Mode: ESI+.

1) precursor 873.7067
high	815.698 [C47H96N2O6P+]
mid	184.072 [C5H15NO4P+], 688.633 [C41H87NO4P+], 797.692
low	634.647, 635.646, 694.665, 796.690 [C48H95NO5P+], 856.724
Which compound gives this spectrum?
Ion formula probably C49H98N2O8P+. Another ion of the same compound would help confirm this. (p = 0.61). Retention time: 505 s.

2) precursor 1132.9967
high	1114.994 [C70H132NO8+], 1133.004 [C70H134NO9+ precursor]
mid	630.615 [C42H80NO2+]
low	264.268 [C18H34N+], 612.604, 632.634
What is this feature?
Probably HexCer 64:3;O3, C70H133NO9, as [M+H]+. (p = 0.80). Retention time: 634 s.

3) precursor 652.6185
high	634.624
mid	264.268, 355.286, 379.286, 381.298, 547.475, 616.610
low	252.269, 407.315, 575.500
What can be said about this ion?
Ion formula probably C41H82NO4+. A better scan would help confirm this. Retention time: 483 s.

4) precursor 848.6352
high	790.630 [C46H89KNO6+], 848.648
mid	663.620 [C45H84K+]
low	184.072 [C7H15KNO2+], 662.613, 707.605
Identity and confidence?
Probably HexCer 42:2;O2, C48H91NO8, as [M+K]+. Another ion of the same compound would help confirm this. (p = 0.84). Retention time: 479 s.

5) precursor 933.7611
high	634.548, 875.719 [C49H100N2O8P+]
mid	599.506, 604.543 [C35H75NO4P+], 846.678, 873.651, 874.741, 894.757, 898.775, 916.805
low	59.064, 184.071, 597.481, 597.496, 603.519, 603.554, 633.515, 633.538, 633.561, 851.695 [C50H96N2O6P+], 875.780, 916.767
What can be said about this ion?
Tentatively the lipid PS O-46:1 (C52H102NO9P, [M+NH4]+). (p = 0.59). Retention time: 593 s.

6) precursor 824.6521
high	824.646 [C48H91NO7P+ precursor]
mid	184.072 [C5H15NO4P+], 683.597 [C45H79O4+]
low	644.621, 806.673, 813.702
Best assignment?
Probably PC O-40:4, C48H90NO7P, as [M+H]+. (p = 0.73). Retention time: 469 s.

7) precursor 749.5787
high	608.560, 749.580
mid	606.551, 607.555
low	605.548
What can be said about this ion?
Mass differences fit C2H8NO4P to 608.560. Formula candidates: C40H82N2O8P+ (score 0.17, explains 100%). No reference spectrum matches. Retention time: 451 s.

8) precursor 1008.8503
high	990.833 [C60H112NO9+], 1008.838 [C60H114NO10+ precursor]
mid	546.523
low	264.268, 564.536 [C36H70NO3+]
Annotation?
Likely formula C60H113NO10 ([M+H]+, ion C60H114NO10+). A better scan would help confirm this. (p = 0.71). Retention time: 556 s.
Possible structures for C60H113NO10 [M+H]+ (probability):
- CCCCCCC=CCCCCCCCCCC(=O)OC1C(OCC(NC(=O)C(O)CCCCCCCCCCCCCCCC)C(O)C=CCCCCCCCCCCCCC)OC(CO)C(O)C1O, p=0.30
- something else, p=0.70

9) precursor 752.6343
high	752.633 [C45H86NO7+ precursor]
mid	264.267 [C18H34N+], 709.515
low	164.006, 250.247, 278.288, 282.278 [C18H36NO+], 307.296, 361.273 [C23H37O3+], 364.267 [C18H38NO6+], 389.304 [C25H41O3+], 392.291 [C24H40O4+•], 572.574 [C39H74NO+], 574.589 [C39H76NO+], 589.557, 590.591, 611.547, 734.543, 750.223
Annotation?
Ion formula probably C45H86NO7+. Another ion of the same compound would help confirm this. (p = 0.58). Retention time: 461 s.

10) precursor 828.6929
high	648.629 [C42H82NO3+], 666.638 [C42H84NO4+], 810.680 [C48H92NO8+]
mid	630.623
low	184.073, 264.269 [C18H34N+], 604.541, 632.630, 770.590, 770.622, 825.970, 826.069
Best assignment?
Tentatively the lipid HexCer 42:1;O3 (C48H93NO9, [M+H]+). (p = 0.51). Retention time: 429 s.

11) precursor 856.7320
high	838.702 [C54H94O6+•], 856.722
mid	658.638 [C48H82+•], 659.600 [C43H79O4+], 676.652 [C48H84O+•]
low	264.266, 339.294, 395.352 [C25H47O3+], 423.388, 618.610, 646.643, 657.632, 674.643, 675.645, 677.610, 694.667 [C44H88NO4+], 780.674, 798.690
What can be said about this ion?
Ion formula probably C54H98NO6+. A better scan would help confirm this. (p = 0.69). Retention time: 494 s.

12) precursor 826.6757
high	646.611 [C42H80NO3+], 664.622 [C42H82NO4+], 808.665 [C48H90NO8+], 826.674 [C48H92NO9+ precursor]
mid	628.599 [C42H78NO2+]
low	184.072, 264.268 [C18H34N+], 629.600, 767.495, 791.660, 809.666
Best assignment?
Tentatively the lipid HexCer 42:2;O3 (C48H91NO9, [M+H]+). (p = 0.54). Retention time: 457 s.

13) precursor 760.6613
high	184.073 [C5H15NO4P+]
mid	758.164
low	86.098, 125.000 [C2H6O4P+], 184.856, 184.962, 185.074, 185.168, 496.341
What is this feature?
Ion formula probably C44H91NO6P+. (p = 0.60). Retention time: 421 s.

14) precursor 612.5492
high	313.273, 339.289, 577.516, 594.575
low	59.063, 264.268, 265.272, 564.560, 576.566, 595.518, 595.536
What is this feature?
Reads as inorganic or metal-containing ion. A better scan would help confirm this. (p = 0.78). Retention time: 431 s.

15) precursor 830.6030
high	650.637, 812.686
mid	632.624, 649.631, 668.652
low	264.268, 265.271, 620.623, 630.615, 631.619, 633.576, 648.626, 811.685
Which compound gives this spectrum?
Composition C47H86NNaO7P+; not identified further. Another ion of the same compound would help confirm this. Retention time: 492 s.

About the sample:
Organism: Mus musculus
Material: sciatic nerve
Treatment: high-fat diet, diet reversed to control
Strain: C57BL/6
Time: 24 weeks of age
Study: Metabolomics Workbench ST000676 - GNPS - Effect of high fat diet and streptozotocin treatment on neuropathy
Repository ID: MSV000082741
